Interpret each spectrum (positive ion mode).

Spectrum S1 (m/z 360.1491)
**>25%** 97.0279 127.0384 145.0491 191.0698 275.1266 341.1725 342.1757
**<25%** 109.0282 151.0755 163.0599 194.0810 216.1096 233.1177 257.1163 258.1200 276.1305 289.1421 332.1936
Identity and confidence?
Tentative composition C12H26NO11+. Confidence 0.84. Retention time: 2.4 min.
Assigned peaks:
m/z 97.0279 C5H5O2+
m/z 109.0282 C6H5O2+
m/z 127.0384 C6H7O3+
m/z 145.0491 C6H9O4+
m/z 151.0755 C9H11O2+
m/z 163.0599 C6H11O5+
m/z 191.0698 C11H11O3+
m/z 194.0810 C10H12NO3+

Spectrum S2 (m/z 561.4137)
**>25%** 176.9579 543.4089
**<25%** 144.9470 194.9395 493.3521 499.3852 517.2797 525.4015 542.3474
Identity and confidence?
Tentative composition C34H57O6+. Some main peaks are unassigned, so the spectrum may be mixed. Retention time: 12.2 min.

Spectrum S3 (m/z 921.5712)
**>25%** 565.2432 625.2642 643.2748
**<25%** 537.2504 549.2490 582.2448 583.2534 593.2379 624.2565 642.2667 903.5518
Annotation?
Tentative composition C55H77N4O8+. Confidence 0.57. Retention time: 15.3 min.
Assigned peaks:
m/z 565.2432 C33H33N4O5+
m/z 582.2448 C35H36NO7+
m/z 583.2534 C33H35N4O6+
m/z 593.2379 C34H33N4O6+
m/z 625.2642 C35H37N4O7+
m/z 642.2667 C35H38N4O8+•
m/z 643.2748 C35H39N4O8+

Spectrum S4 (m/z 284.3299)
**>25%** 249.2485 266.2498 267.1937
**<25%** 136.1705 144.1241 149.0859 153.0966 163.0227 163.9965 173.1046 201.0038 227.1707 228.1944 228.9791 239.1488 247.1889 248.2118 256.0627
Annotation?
Tentative composition C19H42N+. Some main peaks are unassigned, so the spectrum may be mixed. Retention time: 12.4 min.

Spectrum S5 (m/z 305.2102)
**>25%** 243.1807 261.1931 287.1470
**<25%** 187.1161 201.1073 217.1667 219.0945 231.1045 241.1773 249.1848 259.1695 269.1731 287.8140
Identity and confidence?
Ion formula C19H29O3+; adduct and structure open. This scan alone may not settle the call. Some main peaks are unassigned, so the spectrum may be mixed. Retention time: 5.7 min.

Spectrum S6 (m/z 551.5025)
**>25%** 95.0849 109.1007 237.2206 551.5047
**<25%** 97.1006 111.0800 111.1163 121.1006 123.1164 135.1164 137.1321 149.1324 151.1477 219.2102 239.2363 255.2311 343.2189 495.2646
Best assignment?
Tentative composition C35H67O4+. This scan alone may not settle the call. Confidence 0.78. Retention time: 17.6 min.
Assigned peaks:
m/z 95.0849 C7H11+
m/z 97.1006 C7H13+
m/z 109.1007 C8H13+
m/z 111.0800 C7H11O+
m/z 111.1163 C8H15+
m/z 121.1006 C9H13+
m/z 123.1164 C9H15+
m/z 135.1164 C10H15+
m/z 137.1321 C10H17+
m/z 149.1324 C11H17+
m/z 151.1477 C11H19+
m/z 219.2102 C16H27+
m/z 237.2206 C16H29O+
m/z 239.2363 C16H31O+
m/z 255.2311 C16H31O2+
m/z 551.5047 precursor

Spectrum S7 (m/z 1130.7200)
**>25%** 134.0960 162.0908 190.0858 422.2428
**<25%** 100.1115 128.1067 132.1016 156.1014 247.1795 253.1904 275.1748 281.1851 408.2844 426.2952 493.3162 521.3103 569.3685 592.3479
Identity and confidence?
Fragments with one fitting formula: 156.1014 C8H14NO2+, 134.0960 C9H12N+, 132.1016 C6H14NO2+, 128.1067 C7H14NO+, 100.1115 C6H14N+. Retention time: 7.4 min.

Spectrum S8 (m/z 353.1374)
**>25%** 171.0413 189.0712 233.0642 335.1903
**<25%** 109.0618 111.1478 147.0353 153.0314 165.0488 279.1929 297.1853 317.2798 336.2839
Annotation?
Ion formula C21H21O5+; adduct and structure open. This scan alone may not settle the call. Some main peaks are unassigned, so the spectrum may be mixed. Retention time: 6.0 min.

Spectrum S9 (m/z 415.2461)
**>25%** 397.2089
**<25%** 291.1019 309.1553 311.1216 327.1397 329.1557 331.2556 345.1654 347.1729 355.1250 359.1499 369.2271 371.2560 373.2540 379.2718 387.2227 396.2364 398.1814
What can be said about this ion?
Tentative composition C25H35O5+. Some main peaks are unassigned, so the spectrum may be mixed. Retention time: 5.4 min.

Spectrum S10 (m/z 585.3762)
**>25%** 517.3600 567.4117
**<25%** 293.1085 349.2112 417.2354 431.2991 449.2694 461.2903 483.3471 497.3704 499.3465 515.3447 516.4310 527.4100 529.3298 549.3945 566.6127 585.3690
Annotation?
Ion formula C35H53O7+; adduct and structure open. This scan alone may not settle the call. Some main peaks are unassigned, so the spectrum may be mixed. Retention time: 5.9 min.

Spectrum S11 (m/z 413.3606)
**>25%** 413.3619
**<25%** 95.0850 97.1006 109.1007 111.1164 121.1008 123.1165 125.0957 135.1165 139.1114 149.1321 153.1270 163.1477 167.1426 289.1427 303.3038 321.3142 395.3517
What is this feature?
Ion formula C25H49O4+; adduct and structure open. Confidence 0.99. Retention time: 8.9 min.
Assigned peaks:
m/z 95.0850 C7H11+
m/z 97.1006 C7H13+
m/z 109.1007 C8H13+
m/z 111.1164 C8H15+
m/z 121.1008 C9H13+
m/z 123.1165 C9H15+
m/z 125.0957 C8H13O+
m/z 135.1165 C10H15+
m/z 139.1114 C9H15O+
m/z 149.1321 C11H17+
m/z 153.1270 C10H17O+
m/z 163.1477 C12H19+
m/z 167.1426 C11H19O+
m/z 303.3038 C22H39+
m/z 321.3142 C22H41O+ loss of C3H8O3
m/z 395.3517 C25H47O3+ loss of H2O
m/z 413.3619 precursor

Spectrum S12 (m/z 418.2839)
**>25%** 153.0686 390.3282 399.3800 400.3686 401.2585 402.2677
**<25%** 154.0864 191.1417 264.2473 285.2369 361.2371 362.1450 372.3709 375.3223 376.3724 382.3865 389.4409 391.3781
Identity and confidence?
Precursor loses NH3 to 401.2585. Fragments with one fitting formula: 154.0864 C8H12NO2+. Retention time: 14.9 min.

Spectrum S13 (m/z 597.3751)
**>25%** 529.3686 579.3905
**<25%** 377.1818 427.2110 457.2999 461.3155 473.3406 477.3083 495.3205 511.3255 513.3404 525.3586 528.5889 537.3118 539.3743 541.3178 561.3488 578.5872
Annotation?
Ion formula C36H53O7+; adduct and structure open. This scan alone may not settle the call. Some main peaks are unassigned, so the spectrum may be mixed. Retention time: 6.6 min.

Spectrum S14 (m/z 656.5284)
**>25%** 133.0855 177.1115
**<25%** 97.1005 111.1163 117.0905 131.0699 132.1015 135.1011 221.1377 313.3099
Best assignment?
[M+NH4]+ of C34H70O10; a weak lead is CCCCCCCCCCCCCCCCOCCOCCOCCOCCOCCOCCOCCOCCOCCO or something close to it. Likely class: Organooxygen compounds. Confidence 0.62. Retention time: 10.5 min.
Assigned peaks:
m/z 97.1005 C7H13+
m/z 111.1163 C8H15+
m/z 117.0905 C6H13O2+
Possible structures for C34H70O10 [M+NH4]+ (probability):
CCCCCCCCCCCCCCCCOCCOCCOCCOCCOCCOCCOCCOCCOCCO: 0.62
other: 0.38

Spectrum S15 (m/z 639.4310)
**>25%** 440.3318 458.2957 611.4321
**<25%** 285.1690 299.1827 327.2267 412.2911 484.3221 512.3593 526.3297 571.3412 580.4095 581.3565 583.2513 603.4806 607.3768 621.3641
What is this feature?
Likely formula C33H58N4O8 ([M+H]+, ion C33H59N4O8+). Likely class: Peptidomimetics. This scan alone may not settle the call. Confidence 0.93. Retention time: 7.0 min.
Assigned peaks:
m/z 327.2267 C17H31N2O4+
m/z 440.3318 C20H46N3O7+
m/z 458.2957 C23H42N2O7+•
m/z 484.3221 C24H44N4O6+•
m/z 512.3593 C31H48N2O4+•
Possible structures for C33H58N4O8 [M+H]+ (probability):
Sporidesmolide-I, CC(C)CC1N=C(O)C(C(C)C)N=C(O)C(C(C)C)OC(=O)C(CC(C)C)N(C)C(=O)C(C(C)C)N=C(O)C(C(C)C)OC1=O: 0.30
CC(C)CC1NC(=O)C(C(C)C)NC(=O)CC(C)COC(=O)C(CC(C)C)N(C)C(=O)C(C(C)C)NC(=O)C(C(C)C)OC1=O: 0.14
other: 0.56

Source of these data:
Source given for the study: soil microbial community
Instrument: LTQ Orbitrap Velos Pro
Material: arid grassland soil
Treatment: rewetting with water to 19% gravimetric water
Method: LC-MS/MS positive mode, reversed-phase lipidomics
Time: 30 min after wet-up
Data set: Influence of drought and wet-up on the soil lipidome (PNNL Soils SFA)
